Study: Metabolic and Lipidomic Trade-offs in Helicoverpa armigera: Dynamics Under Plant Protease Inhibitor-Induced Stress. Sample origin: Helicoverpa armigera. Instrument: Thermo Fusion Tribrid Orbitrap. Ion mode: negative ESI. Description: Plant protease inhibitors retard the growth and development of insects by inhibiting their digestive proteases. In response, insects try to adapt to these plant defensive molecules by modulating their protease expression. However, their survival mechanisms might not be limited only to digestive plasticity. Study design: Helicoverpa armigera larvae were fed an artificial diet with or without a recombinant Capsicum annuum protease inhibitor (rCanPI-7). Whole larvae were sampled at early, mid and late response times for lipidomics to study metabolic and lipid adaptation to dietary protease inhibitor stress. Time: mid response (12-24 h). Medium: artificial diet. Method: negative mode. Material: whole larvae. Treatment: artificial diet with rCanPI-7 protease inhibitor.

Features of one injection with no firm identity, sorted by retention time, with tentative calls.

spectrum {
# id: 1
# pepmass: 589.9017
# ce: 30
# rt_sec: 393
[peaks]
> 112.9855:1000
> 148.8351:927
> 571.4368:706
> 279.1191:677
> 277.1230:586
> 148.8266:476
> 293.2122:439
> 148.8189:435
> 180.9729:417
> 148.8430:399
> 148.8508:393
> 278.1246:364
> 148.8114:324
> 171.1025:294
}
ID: Likely inorganic or metal-containing ion. A better scan would help confirm this. Estimated probability 0.78. The spectrum may be mixed.

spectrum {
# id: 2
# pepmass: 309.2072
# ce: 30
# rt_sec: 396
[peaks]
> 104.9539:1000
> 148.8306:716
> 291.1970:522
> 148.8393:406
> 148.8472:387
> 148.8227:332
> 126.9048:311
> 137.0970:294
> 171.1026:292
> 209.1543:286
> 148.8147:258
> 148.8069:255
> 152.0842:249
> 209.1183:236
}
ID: The ion is C18H29O4-. Some main peaks are unassigned, so the spectrum may be mixed.

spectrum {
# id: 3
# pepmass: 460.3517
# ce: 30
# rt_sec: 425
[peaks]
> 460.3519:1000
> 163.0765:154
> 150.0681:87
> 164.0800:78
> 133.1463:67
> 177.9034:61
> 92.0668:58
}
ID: The ion is C29H47O4-. What was isolated is the M+1 isotope of that ion.

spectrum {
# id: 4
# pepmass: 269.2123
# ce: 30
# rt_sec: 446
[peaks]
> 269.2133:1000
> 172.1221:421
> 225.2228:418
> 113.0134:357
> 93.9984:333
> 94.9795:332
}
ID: Tentative composition C16H29O3-.

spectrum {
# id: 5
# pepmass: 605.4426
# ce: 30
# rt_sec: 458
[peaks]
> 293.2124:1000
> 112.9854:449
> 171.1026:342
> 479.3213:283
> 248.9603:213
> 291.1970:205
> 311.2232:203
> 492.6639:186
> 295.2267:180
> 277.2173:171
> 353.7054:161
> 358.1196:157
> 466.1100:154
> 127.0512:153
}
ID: Tentative composition C36H61O7-. Some main peaks are unassigned, so the spectrum may be mixed. The spectrum may be mixed.

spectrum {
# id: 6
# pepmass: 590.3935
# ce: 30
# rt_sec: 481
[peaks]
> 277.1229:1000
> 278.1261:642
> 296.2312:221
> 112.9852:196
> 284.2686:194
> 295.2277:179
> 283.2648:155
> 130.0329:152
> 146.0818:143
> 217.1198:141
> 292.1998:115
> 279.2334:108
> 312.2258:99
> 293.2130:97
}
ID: No formula scored well. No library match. The spectrum may be mixed.

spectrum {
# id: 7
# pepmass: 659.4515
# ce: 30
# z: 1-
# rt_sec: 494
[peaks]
> 311.2233:1000 <C18H31O4->
> 233.1162:870 <C12H18NaO3->
> 279.2333:655 <C18H31O2->
> 148.8306:345
> 591.4636:252
> 333.2059:186
> 148.8191:176
> 148.8376:158
> 148.8248:158
> 148.8487:142
> 148.8133:137
> 148.8429:137
> 148.8548:127
> 613.4460:102 <C36H62NaO6->
}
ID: Tentative composition C37H64NaO8-. Another ion of the same compound would help confirm this. Estimated probability 0.71.

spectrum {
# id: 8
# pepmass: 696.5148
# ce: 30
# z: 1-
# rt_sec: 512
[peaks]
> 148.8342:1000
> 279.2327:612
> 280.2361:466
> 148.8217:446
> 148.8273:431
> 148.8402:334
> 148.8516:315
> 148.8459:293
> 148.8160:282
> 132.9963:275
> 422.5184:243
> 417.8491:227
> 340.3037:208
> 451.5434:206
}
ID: Likely inorganic or metal-containing ion. Estimated probability 0.65.

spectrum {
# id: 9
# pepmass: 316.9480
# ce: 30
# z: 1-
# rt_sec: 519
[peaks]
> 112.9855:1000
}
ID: Likely salt cluster ion: C5HO6F6Na2-. A better scan would help confirm this. Estimated probability 0.93.

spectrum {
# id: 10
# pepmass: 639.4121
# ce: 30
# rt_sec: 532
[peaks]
> 431.3533:1000 <C28H47O3->
}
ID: The ion is C35H59O10-. Estimated probability 0.99.

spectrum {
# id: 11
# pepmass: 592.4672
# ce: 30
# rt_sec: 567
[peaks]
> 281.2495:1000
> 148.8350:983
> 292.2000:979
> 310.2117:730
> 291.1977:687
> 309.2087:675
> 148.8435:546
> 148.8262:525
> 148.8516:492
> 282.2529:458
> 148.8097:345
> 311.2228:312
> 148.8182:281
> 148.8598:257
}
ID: The ion is C36H63O6-. What was isolated is the M+1 isotope of that ion.

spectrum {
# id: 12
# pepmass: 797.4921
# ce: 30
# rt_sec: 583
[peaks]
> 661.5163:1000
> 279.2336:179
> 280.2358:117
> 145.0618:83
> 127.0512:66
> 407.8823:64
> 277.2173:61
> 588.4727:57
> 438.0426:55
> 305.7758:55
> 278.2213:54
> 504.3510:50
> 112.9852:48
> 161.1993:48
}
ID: No formula scored well. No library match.

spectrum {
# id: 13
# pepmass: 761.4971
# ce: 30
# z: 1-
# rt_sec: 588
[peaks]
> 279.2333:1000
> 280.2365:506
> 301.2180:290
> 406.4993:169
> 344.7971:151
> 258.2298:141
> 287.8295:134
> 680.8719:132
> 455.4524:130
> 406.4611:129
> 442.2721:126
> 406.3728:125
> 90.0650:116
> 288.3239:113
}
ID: Tentative composition C40H74O11P-. Another ion of the same compound would help confirm this.

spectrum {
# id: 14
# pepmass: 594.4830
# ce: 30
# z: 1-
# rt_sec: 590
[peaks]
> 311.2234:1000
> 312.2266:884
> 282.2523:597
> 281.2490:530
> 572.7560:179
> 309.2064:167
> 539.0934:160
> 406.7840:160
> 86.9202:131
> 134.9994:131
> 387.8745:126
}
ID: Tentative composition C36H65O6-. What was isolated is the M+1 isotope of that ion.

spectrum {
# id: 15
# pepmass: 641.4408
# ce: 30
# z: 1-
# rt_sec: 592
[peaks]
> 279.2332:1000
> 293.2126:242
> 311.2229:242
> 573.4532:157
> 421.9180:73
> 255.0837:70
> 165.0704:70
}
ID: Ranked ion formulas (unconfirmed): C39H61O7- (score 0.19, explains 83%). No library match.

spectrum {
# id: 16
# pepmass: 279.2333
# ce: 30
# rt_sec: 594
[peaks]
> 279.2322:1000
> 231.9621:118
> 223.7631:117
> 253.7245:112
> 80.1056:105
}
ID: Tentative composition C18H31O2-. Possibly formed in the source.

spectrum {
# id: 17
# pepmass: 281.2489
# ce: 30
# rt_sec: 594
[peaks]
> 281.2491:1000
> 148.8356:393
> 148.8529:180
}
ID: The ion is C18H33O2-. Possibly formed in the source.

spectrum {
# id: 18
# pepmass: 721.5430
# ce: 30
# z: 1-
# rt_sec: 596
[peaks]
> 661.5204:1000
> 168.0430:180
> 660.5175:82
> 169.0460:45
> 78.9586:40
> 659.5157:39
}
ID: Probably SM 32:1;O2, C37H75N2O6P, as [M+HCOO]-. What was isolated is the M+2 isotope of that ion. Estimated probability 0.71.

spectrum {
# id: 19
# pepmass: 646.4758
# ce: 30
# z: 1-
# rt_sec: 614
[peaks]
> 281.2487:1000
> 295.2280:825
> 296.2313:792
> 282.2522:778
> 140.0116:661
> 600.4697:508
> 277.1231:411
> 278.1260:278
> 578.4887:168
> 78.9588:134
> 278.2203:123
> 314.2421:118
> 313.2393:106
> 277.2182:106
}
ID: Losses from the precursor: CH2O2 to 600.4697. No formula scored well. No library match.

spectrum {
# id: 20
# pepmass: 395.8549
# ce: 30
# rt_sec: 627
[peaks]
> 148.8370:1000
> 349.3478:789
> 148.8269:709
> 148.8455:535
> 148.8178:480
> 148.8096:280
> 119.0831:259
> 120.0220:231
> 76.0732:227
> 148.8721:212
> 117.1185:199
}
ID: Likely inorganic or metal-containing ion. Estimated probability 0.65.

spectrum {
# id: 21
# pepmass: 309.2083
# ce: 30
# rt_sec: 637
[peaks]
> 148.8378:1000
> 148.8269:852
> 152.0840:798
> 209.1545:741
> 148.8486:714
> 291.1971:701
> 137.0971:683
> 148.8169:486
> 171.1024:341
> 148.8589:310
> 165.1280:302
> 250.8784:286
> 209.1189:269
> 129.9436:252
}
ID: The ion is C18H29O4-. Some main peaks are unassigned, so the spectrum may be mixed.

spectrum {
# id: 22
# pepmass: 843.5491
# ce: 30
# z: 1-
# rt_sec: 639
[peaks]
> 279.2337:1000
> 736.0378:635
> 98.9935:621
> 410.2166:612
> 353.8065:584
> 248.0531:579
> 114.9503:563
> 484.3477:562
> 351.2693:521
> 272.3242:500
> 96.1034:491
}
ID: Tentative composition C42H81N2NaO11P-. Another ion of the same compound would help confirm this.

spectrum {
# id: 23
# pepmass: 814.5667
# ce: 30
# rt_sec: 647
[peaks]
> 279.2332:1000 <C18H31O2->
> 267.2332:754 <C17H31O2->
> 754.5391:80 <C42H77NO8P->
> 281.2488:66 <C18H33O2->
> 277.2177:46 <C18H29O2->
> 265.2177:39
> 492.3103:34
> 112.9853:33
> 168.0429:33
> 504.3098:31
}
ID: Tentative composition C44H81NO10P-.

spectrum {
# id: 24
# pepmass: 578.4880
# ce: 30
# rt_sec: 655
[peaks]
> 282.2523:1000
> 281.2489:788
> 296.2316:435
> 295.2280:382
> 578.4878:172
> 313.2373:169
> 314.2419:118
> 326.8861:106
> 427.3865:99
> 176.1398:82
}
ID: The ion is C36H65O5-. What was isolated is the M+1 isotope of that ion.

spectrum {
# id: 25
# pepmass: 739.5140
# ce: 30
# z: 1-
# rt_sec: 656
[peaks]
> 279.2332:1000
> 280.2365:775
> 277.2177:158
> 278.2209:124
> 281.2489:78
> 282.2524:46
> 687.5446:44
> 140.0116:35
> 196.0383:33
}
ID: Lipid PE 36:4 (C41H74NO8P, [M-H]-); chains and positions are not fixed. What was isolated is the M+1 isotope of that ion. Estimated probability 0.91.

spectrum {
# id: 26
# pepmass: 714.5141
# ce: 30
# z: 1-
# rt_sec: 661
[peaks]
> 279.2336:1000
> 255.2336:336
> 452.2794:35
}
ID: Ranked ion formulas (unconfirmed): C39H72NO10- (score 0.22, explains 100%); C46H68NO5- (score 0.15, explains 100%). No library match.

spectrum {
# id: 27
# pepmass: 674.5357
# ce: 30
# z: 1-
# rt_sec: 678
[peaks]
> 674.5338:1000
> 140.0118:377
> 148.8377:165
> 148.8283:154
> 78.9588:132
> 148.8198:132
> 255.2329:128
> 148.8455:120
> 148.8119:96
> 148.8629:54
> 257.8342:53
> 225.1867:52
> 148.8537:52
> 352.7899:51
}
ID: Likely inorganic or metal-containing ion. Estimated probability 0.65.

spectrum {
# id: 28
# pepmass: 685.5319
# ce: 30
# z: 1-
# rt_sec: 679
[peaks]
> 685.5294:1000 <C38H74N2O6P- (precursor)>
> 140.0117:438 <C2H7NO4P->
> 78.9589:83 <O3P->
}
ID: Probably PE-Cer 36:2;O2, C38H75N2O6P, as [M-H]-. Estimated probability 0.77.

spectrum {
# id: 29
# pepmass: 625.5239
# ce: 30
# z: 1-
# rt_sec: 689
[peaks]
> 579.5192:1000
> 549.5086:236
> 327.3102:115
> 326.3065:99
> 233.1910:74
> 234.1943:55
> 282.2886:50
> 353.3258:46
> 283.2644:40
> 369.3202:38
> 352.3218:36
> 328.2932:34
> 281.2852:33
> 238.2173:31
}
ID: The ion is C37H70NO6-. What was isolated is the M+1 isotope of that ion.
